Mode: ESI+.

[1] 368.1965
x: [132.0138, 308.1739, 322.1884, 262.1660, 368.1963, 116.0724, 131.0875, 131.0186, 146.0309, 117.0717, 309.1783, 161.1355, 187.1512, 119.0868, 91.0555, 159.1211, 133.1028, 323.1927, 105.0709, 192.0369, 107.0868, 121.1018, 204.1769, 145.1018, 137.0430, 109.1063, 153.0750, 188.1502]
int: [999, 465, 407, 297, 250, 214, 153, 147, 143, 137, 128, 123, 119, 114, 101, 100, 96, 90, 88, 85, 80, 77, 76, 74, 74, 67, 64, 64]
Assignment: Losses from the precursor: CH2O2 to 322.1884, C2H4O2 to 308.1739. Small ions: 145.1018 C11H13+, 121.1018 C9H13+, 105.0709 C8H9+. No formula scored well. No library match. Retention time: 6.5 min.

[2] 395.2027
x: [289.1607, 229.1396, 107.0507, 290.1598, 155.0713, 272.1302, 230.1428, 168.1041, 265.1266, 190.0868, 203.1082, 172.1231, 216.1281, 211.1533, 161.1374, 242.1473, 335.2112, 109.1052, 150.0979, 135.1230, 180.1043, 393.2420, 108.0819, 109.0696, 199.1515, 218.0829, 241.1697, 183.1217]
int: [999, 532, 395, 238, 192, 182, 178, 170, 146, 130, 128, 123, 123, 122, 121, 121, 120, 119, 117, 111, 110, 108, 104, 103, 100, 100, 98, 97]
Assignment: No formula scored well. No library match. Retention time: 6.8 min.

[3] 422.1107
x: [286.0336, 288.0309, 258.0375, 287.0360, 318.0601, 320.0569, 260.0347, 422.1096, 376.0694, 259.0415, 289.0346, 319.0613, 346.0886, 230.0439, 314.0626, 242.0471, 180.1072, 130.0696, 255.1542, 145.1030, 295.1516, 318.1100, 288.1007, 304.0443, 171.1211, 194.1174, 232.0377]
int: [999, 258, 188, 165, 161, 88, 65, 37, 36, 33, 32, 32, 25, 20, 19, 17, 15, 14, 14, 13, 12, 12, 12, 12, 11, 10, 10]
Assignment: Tentative formulas, best first: C18H21N3O7P+ (score 0.20, explains 93%). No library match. Retention time: 6.9 min.

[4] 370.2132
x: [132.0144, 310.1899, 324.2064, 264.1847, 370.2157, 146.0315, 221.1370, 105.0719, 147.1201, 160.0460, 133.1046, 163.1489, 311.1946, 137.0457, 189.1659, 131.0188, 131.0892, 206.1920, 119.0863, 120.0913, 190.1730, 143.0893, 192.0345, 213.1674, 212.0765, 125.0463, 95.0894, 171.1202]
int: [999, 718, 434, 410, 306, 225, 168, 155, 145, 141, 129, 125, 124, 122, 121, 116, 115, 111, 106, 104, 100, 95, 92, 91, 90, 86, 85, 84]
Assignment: Losses from the precursor: CH2O2 to 324.2064, C2H4O2 to 310.1899. Small ions: 163.1489 C12H19+, 119.0863 C9H11+. No formula scored well. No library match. Retention time: 7.2 min.

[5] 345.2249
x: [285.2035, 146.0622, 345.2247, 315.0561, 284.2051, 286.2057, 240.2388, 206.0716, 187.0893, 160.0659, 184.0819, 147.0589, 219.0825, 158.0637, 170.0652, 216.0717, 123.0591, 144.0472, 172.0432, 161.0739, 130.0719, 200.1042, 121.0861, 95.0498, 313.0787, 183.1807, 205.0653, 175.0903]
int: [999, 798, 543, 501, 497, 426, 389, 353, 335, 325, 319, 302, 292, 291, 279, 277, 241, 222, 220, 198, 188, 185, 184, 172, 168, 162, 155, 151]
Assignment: Losses from the precursor: C2H4O2 to 285.2035. Small ions: 121.0861 C5H13O3+, 95.0498 C6H7O+. No formula scored well. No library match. Retention time: 7.3 min.

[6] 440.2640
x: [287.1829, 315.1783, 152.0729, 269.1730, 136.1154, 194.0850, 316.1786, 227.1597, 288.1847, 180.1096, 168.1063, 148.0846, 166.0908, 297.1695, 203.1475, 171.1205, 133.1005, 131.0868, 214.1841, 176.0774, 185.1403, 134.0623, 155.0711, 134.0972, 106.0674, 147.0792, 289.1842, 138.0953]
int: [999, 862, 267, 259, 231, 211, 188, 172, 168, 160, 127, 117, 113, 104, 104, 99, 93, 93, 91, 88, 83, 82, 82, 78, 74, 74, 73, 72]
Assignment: Small ions: 134.0972 C9H12N+, 133.1005 C10H13+. No formula scored well. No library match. Retention time: 7.3 min.

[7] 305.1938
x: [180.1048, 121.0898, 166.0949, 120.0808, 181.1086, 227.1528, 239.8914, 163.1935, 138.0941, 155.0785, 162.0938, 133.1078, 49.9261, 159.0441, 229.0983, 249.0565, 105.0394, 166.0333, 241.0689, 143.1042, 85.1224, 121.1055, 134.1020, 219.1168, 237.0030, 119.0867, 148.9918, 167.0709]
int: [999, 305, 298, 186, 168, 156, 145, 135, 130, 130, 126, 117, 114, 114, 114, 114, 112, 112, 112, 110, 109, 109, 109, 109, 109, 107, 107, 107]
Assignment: Small ions: 120.0808 C8H10N+. Often a marker: 120.0808 (phenylalanine immonium); isomers are possible. No formula scored well. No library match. Retention time: 7.4 min.

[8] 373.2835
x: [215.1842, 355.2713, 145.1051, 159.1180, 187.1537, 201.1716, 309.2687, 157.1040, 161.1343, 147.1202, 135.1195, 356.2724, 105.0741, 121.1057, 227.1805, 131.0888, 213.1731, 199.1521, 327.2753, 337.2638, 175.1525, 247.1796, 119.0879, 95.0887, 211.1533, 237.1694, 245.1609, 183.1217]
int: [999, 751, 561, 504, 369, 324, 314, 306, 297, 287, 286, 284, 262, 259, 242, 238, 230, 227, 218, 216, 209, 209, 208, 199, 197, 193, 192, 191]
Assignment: Tentative composition C23H37N2O2+. A better scan would help confirm this. Some main peaks are unassigned, so the spectrum may be mixed. Retention time: 7.4 min.

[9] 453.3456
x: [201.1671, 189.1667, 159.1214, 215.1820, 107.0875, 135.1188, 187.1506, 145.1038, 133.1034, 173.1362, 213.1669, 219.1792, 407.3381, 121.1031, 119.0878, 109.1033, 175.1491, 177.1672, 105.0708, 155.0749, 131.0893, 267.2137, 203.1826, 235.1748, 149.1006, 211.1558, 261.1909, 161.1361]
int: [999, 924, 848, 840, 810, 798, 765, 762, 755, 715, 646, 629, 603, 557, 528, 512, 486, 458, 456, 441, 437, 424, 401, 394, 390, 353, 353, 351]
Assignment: Losses from the precursor: CH2O2 to 407.3381. Small ions: 105.0708 C8H9+. No formula scored well. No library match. Retention time: 7.7 min.

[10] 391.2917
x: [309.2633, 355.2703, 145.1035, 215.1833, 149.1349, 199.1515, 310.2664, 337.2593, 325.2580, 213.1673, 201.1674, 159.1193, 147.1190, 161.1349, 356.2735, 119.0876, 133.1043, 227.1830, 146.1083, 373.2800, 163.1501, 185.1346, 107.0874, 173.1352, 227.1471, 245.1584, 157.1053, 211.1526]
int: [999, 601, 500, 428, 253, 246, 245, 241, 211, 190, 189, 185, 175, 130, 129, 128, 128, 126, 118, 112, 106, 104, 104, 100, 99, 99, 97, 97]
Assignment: Losses from the precursor: H2O to 373.2800, 2 H2O to 355.2703, 3 H2O to 337.2593. No formula scored well. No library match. Retention time: 7.8 min.

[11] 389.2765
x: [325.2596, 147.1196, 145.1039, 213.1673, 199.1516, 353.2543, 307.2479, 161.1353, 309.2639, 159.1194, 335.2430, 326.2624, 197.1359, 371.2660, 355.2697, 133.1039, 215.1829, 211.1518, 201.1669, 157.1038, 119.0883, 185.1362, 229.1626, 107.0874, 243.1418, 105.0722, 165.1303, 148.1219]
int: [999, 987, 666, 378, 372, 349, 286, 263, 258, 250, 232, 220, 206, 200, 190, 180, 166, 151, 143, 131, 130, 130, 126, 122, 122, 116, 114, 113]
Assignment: Losses from the precursor: H2O to 371.2660, 2 H2O to 353.2543, 3 H2O to 335.2430, CH2O2 + H2O to 325.2596. No formula scored well. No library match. Retention time: 8.0 min.

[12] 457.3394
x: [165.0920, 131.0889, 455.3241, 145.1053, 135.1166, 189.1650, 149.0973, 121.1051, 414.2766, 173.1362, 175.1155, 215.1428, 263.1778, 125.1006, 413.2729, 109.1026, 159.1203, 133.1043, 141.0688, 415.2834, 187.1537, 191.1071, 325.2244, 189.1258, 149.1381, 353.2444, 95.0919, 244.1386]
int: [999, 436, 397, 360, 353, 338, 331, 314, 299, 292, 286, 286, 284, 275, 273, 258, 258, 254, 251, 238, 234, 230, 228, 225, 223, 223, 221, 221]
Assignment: Small ions: 149.1381 C5H17N4O+, 135.1166 C10H15+. No formula scored well. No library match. Retention time: 8.1 min.

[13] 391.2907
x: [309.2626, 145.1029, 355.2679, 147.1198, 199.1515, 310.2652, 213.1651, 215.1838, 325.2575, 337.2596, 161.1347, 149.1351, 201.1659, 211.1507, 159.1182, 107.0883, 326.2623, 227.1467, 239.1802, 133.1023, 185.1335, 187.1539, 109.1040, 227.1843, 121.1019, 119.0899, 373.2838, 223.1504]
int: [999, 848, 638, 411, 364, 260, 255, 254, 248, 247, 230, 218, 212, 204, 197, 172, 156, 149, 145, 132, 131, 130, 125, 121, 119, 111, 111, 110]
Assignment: Losses from the precursor: 2 H2O to 355.2679, 3 H2O to 337.2596. Small ions: 121.1019 C9H13+. No formula scored well. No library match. Retention time: 8.2 min.

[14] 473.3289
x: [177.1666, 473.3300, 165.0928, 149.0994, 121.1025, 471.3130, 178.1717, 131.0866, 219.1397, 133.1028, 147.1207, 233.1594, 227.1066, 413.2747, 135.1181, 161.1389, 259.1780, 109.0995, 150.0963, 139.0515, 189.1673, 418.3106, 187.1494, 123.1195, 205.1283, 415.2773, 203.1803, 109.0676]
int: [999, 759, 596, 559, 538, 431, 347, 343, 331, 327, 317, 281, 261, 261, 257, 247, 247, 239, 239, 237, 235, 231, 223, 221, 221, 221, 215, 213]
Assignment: Small ions: 161.1389 C6H17N4O+. No formula scored well. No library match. Retention time: 8.3 min.

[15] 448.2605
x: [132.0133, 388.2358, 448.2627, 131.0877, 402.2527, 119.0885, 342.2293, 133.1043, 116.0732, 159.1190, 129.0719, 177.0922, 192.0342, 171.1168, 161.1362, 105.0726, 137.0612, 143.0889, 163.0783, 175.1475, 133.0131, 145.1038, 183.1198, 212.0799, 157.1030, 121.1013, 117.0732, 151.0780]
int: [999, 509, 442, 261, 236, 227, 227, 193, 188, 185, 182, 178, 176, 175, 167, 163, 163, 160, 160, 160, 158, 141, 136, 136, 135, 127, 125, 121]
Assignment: Losses from the precursor: CH2O2 to 402.2527. Small ions: 171.1168 C13H15+, 121.1013 C9H13+. No formula scored well. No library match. Retention time: 8.3 min.

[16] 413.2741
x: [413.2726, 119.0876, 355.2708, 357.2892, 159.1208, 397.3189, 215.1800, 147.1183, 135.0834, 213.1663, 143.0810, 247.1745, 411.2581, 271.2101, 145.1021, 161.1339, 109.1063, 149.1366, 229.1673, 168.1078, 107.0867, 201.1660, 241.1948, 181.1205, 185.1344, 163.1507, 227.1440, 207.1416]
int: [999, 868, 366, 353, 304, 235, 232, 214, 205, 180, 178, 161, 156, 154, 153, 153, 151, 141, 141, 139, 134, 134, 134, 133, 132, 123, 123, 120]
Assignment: Small ions: 145.1021 C11H13+. No formula scored well. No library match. Retention time: 8.5 min.

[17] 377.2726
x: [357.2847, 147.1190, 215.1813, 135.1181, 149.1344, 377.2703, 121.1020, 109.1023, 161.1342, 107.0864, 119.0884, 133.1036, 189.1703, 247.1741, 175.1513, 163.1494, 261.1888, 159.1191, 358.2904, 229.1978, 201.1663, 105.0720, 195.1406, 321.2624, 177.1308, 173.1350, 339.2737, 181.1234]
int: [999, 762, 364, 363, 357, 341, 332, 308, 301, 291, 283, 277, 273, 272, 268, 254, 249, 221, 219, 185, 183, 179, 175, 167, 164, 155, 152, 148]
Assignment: Small ions: 121.1020 C9H13+, 107.0864 C8H11+. No formula scored well. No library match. Retention time: 8.5 min.

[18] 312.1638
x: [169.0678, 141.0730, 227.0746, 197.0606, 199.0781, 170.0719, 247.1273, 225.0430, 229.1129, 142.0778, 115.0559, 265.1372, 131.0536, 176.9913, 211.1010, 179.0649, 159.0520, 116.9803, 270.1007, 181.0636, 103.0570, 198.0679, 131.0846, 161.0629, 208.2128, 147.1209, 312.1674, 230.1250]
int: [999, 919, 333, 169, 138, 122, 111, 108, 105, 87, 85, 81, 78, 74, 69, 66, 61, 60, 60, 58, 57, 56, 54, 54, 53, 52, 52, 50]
ion: ["C9H13OS+ (C7H13NO2 lost)", "C8H13S+ (C8H13NO3 lost)", "C11H15O3S+ (C5H11N lost)", null, "C10H15O2S+ (C6H11NO lost)", null, null, null, null, null, "C6H11S+ (C10H15NO3 lost)", null, null, null, null, null, null, null, null, null, "C5H11S+", null, "C10H11+ (C6H15NO3S lost)", "C7H13O2S+ (C9H13NO lost)", null, "C8H19S+ (C8H7NO3 lost)", null, null]
Assignment: Tentative composition C16H26NO3S+. (p = 0.63). Retention time: 8.5 min.

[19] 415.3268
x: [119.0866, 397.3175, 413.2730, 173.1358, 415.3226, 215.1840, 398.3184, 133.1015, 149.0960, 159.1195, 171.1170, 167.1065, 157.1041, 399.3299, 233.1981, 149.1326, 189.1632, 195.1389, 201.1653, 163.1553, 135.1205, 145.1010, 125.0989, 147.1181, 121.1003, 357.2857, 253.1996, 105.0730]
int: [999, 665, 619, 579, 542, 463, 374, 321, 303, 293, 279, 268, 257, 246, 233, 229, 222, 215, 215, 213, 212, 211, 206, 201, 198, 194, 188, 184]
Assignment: Losses from the precursor: H2O to 397.3175. Small ions: 171.1170 C13H15+, 163.1553 C6H19N4O+, 149.1326 C11H17+, 145.1010 C11H13+, 133.1015 C10H13+. No formula scored well. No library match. Retention time: 8.6 min.

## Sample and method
The study covers: Homo sapiens, Rattus norvegicus
MS platform: maXis
Preparation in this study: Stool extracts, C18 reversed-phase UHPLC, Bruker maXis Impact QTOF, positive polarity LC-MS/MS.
Sample metadata: material: stool; method: C18 RP-UHPLC, positive mode, Bruker maXis Impact
Project: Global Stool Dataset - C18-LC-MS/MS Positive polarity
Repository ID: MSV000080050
